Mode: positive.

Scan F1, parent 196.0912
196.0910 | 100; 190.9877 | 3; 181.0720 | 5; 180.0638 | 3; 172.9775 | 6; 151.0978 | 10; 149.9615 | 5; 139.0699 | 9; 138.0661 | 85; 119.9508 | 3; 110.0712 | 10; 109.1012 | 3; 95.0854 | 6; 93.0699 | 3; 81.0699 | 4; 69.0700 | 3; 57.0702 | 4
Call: Fragments with one fitting formula: 110.0712 C5H8N3+, 95.0854 C7H11+, 81.0699 C6H9+. Eluted at 9 s.

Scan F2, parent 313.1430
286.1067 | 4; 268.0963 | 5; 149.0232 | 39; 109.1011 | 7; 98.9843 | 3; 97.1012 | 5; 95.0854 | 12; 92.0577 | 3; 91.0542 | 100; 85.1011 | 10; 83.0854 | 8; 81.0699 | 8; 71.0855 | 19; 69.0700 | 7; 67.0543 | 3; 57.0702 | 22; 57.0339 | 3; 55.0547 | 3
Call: Likely Benzyl butyl phthalate, CCCCOC(=O)c1ccccc1C(=O)OCc1ccccc1 or a close isomer (C19H20O4, [M+H]+). Class: Benzene and substituted derivatives. Eluted at 10 s.
Structure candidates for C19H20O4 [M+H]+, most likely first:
  27% Benzyl butyl phthalate, CCCCOC(=O)c1ccccc1C(=O)OCc1ccccc1
  73% other
Peaks:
  57.0702 C4H9+
  69.0700 C5H9+
  71.0855 C5H11+
  81.0699 C6H9+
  83.0854 C6H11+
  85.1011 C6H13+
  91.0542 C7H7+
  95.0854 C7H11+
  97.1012 C7H13+
  109.1011 C8H13+
  149.0232 C8H5O3+

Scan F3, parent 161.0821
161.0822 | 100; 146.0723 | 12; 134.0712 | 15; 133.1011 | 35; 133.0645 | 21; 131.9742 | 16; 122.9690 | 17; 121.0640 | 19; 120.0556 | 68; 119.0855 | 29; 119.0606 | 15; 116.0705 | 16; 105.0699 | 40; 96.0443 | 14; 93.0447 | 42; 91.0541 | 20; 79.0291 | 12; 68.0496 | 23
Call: Composition C8H9N4+; not identified further. Eluted at 11 s.

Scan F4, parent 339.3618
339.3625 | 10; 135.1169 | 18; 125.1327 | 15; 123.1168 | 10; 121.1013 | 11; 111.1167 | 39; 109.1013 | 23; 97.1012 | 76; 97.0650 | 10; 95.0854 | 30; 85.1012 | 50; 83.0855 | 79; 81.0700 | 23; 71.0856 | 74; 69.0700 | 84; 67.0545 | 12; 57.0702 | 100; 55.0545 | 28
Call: Tentatively the lipid FOH 23:1 (C23H46O, [M+H]+). Eluted at 12 s.
Peaks:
  55.0545 C4H7+
  57.0702 C4H9+
  67.0545 C5H7+
  69.0700 C5H9+
  71.0856 C5H11+
  81.0700 C6H9+
  83.0855 C6H11+
  85.1012 C6H13+
  95.0854 C7H11+
  97.1012 C7H13+
  109.1013 C8H13+
  111.1167 C8H15+
  123.1168 C9H15+
  125.1327 C9H17+
  339.3625 C23H47O+ precursor

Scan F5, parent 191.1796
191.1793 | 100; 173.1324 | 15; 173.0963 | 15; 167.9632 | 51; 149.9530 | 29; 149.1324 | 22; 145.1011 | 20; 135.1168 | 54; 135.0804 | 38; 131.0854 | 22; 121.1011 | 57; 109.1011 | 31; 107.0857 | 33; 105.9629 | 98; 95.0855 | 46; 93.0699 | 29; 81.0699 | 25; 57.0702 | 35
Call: Ion formula probably C14H23+. Eluted at 12 s.
Peaks:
  57.0702 C4H9+
  81.0699 C6H9+
  93.0699 C7H9+ (loss of C7H14)
  95.0855 C7H11+ (loss of C7H12)
  107.0857 C8H11+ (loss of C6H12)
  109.1011 C8H13+ (loss of C6H10)
  121.1011 C9H13+ (loss of C5H10)
  135.1168 C10H15+ (loss of C4H8)
  149.1324 C11H17+ (loss of C3H6)
  191.1793 C14H23+ precursor

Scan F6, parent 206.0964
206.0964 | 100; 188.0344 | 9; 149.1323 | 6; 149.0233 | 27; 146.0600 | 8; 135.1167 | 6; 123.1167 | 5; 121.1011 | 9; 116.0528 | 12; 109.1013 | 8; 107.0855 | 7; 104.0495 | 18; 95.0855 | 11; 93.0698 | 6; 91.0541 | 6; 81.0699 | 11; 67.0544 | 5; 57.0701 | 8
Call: Ion formula probably C15H12N+. This spectrum alone may not be enough to confirm it. Eluted at 12 s.

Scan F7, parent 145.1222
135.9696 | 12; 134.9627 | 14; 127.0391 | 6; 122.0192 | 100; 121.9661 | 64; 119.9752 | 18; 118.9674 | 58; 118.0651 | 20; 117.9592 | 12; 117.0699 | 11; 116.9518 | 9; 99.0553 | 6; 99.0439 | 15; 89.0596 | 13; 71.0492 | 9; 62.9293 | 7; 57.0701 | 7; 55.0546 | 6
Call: Likely formula C8H16O2 ([M+H]+, ion C8H17O2+). Much of the strong signal is not assigned to this ion. Eluted at 12 s.

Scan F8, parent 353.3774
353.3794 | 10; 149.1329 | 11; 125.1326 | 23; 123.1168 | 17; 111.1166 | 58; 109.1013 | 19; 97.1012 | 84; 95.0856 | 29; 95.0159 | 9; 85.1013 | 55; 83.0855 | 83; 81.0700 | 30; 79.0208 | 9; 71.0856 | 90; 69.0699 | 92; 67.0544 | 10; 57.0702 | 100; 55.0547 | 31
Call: Tentatively the lipid FOH 24:1 (C24H48O, [M+H]+). Eluted at 13 s.
Peaks:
  55.0547 C4H7+
  57.0702 C4H9+
  67.0544 C5H7+
  69.0699 C5H9+
  71.0856 C5H11+
  81.0700 C6H9+
  83.0855 C6H11+
  85.1013 C6H13+
  95.0856 C7H11+
  97.1012 C7H13+
  109.1013 C8H13+
  111.1166 C8H15+
  123.1168 C9H15+
  125.1326 C9H17+
  353.3794 C24H49O+ precursor

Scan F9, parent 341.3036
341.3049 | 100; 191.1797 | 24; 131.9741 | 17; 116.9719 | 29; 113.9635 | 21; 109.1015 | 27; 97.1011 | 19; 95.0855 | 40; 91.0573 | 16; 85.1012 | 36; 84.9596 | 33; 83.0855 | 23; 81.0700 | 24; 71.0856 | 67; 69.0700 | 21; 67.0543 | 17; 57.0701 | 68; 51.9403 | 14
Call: Fragments with one fitting formula: 109.1015 C8H13+, 97.1011 C7H13+, 95.0855 C7H11+, 85.1012 C6H13+, 83.0855 C6H11+, 81.0700 C6H9+, 71.0856 C5H11+, 69.0700 C5H9+, 67.0543 C5H7+, 57.0701 C4H9+. Eluted at 13 s.

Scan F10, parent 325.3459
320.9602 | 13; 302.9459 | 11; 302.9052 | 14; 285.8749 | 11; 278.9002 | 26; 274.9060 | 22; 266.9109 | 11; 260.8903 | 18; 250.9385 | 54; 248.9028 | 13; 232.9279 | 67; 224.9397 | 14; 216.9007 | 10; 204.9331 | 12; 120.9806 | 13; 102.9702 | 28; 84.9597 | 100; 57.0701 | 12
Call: Composition C22H45O+; not identified further. This scan alone may not settle the call. Much of the strong signal is not assigned to this ion. Eluted at 13 s.

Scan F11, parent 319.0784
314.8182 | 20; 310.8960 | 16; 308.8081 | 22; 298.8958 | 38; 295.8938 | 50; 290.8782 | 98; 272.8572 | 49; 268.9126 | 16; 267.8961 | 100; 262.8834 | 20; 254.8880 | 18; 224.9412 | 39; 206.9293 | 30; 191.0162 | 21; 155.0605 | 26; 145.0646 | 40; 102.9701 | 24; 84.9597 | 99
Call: Composition C20H15O2S+; not identified further. This scan alone may not settle the call. Much of the strong signal is not assigned to this ion. Eluted at 13 s.

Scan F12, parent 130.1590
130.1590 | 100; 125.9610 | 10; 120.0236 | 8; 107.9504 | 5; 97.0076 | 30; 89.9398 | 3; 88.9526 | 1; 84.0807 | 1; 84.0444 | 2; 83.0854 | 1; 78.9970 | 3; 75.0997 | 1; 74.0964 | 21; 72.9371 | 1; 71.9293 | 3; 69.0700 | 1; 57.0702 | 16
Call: Ion formula probably C8H20N+. Eluted at 15 s.

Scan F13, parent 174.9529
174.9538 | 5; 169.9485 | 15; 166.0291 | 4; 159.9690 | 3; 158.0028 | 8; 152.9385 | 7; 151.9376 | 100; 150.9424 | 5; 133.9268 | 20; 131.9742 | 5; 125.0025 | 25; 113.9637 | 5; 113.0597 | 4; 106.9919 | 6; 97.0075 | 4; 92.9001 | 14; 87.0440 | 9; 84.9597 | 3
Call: Reads as inorganic or metal-containing ion. Eluted at 18 s.

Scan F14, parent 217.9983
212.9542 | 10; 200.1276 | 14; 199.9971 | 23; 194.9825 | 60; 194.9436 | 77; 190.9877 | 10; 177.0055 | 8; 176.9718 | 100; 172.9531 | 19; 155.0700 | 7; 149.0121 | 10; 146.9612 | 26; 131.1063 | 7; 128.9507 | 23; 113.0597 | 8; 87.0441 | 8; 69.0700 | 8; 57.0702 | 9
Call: Reads as inorganic or metal-containing ion. Eluted at 22 s.

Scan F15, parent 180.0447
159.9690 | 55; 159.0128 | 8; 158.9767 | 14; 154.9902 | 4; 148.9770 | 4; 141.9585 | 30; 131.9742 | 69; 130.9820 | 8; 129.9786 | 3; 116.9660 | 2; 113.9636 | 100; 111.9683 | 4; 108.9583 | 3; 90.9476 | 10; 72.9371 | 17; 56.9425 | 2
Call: Reads as inorganic or metal-containing ion. Eluted at 23 s.

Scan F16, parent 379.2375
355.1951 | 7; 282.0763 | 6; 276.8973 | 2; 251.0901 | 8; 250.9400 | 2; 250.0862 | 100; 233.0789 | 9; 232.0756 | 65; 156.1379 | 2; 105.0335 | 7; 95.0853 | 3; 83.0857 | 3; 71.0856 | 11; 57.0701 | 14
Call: [M+NH4]+ of C24H27NO2; best candidate, uncertain: Octocrylene, CCCCC(CC)COC(=O)C(C#N)=C(c1ccccc1)c1ccccc1. Eluted at 23 s.
Structure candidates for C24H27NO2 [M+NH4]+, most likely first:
  66% Octocrylene, CCCCC(CC)COC(=O)C(C#N)=C(c1ccccc1)c1ccccc1
  34% other
Peaks:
  57.0701 C4H9+
  71.0856 C5H11+
  105.0335 C7H5O+
  250.0862 C16H12NO2+

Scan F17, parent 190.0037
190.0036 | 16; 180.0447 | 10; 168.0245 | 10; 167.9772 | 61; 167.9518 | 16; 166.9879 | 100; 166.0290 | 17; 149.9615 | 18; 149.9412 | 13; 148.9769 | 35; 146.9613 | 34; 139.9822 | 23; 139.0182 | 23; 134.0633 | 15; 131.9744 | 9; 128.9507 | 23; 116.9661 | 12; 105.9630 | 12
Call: Reads as inorganic or metal-containing ion. Eluted at 24 s.

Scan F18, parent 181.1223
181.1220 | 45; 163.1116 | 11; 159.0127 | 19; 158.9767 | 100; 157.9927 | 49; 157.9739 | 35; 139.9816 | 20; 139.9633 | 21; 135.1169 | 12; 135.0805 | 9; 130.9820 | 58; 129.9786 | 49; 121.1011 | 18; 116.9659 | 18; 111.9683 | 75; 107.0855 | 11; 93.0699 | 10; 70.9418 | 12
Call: Ion formula probably C11H17O2+. Much of the strong signal is not assigned to this ion. Eluted at 25 s.

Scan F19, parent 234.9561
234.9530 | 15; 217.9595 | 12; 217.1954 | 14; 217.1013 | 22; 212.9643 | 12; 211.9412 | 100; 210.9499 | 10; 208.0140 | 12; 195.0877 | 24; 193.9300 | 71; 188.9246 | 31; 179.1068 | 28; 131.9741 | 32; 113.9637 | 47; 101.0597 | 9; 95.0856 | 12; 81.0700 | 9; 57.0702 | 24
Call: Reads as inorganic or metal-containing ion. Eluted at 32 s.

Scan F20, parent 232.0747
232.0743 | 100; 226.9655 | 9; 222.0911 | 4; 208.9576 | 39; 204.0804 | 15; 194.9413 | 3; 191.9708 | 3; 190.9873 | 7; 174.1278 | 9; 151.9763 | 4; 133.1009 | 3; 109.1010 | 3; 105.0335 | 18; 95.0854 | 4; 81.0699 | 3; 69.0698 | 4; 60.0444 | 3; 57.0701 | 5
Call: Precursor loses CO to 204.0804. Fragments with one fitting formula: 109.1010 C8H13+, 95.0854 C7H11+, 81.0699 C6H9+, 69.0698 C5H9+, 60.0444 C2H6NO+, 57.0701 C4H9+. Eluted at 33 s.

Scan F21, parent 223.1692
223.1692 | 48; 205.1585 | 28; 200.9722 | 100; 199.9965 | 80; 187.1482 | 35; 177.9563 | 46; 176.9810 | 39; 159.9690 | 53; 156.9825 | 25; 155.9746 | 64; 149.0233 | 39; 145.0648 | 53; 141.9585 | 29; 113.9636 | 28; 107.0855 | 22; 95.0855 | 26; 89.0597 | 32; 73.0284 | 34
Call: Likely formula C14H22O2 ([M+H]+, ion C14H23O2+). Much of the strong signal is not assigned to this ion. Eluted at 37 s.

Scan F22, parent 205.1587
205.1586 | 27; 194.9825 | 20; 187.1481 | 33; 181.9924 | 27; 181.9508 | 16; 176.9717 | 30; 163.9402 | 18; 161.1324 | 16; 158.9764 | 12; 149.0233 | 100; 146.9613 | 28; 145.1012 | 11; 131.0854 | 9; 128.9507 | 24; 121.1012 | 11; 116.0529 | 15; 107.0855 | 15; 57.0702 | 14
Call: Ion formula probably C14H21O+. Much of the strong signal is not assigned to this ion. Eluted at 38 s.

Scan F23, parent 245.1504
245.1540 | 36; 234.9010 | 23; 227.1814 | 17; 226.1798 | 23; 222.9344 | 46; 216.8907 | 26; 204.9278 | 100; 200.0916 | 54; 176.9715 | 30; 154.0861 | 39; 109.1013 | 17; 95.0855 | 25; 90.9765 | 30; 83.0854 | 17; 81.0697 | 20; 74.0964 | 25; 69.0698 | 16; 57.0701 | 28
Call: Ion formula probably C11H21N2O4+. This scan alone may not settle the call. Eluted at 38 s.

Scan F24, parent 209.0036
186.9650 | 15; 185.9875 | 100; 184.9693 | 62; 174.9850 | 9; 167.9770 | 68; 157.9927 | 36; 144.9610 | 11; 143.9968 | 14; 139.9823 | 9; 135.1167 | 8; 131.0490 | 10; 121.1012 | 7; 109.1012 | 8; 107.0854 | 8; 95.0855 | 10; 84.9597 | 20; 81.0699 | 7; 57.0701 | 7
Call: Reads as inorganic or metal-containing ion. Eluted at 39 s.

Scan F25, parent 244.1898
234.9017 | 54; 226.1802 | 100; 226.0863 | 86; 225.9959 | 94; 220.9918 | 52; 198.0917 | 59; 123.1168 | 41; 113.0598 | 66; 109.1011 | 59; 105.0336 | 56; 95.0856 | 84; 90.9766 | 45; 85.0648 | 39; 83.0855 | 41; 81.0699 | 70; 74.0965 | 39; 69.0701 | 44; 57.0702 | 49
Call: Precursor loses H2O to 226.1802. Fragments with one fitting formula: 123.1168 C9H15+, 113.0598 C6H9O2+, 109.1011 C8H13+, 95.0856 C7H11+, 85.0648 C5H9O+, 83.0855 C6H11+, 81.0699 C6H9+, 74.0965 C4H12N+, 69.0701 C5H9+, 57.0702 C4H9+. Eluted at 45 s.

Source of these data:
Mass spectrometer: Q Exactive
Sample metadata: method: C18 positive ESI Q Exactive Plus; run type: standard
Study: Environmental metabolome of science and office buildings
Tags: built environment
Repository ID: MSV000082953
